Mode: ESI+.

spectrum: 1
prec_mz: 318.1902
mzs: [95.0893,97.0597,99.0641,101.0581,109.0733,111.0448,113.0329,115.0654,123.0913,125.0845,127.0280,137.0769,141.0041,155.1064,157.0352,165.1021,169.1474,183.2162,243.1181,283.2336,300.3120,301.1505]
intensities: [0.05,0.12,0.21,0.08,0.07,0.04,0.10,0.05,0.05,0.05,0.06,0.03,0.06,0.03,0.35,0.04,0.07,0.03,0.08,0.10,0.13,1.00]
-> The ion is C15H28NO6+. A better scan would help confirm this. RT = 13.5 min

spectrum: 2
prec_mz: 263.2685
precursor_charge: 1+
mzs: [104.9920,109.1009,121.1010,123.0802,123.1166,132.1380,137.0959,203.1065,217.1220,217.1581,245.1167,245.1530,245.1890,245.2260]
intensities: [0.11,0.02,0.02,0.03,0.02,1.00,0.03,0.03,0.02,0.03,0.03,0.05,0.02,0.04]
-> Ion formula probably C14H35N2O2+. RT = 13.5 min

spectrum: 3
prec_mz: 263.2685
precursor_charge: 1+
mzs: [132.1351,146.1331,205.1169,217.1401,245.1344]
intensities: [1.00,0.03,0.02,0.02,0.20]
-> Ion formula probably C14H35N2O2+. A better scan would help confirm this. Much of the strong signal is not assigned to this ion. RT = 13.5 min

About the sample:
Sample origin: Homo sapiens
Mass spectrometer: LTQ Velos ETD
Sample: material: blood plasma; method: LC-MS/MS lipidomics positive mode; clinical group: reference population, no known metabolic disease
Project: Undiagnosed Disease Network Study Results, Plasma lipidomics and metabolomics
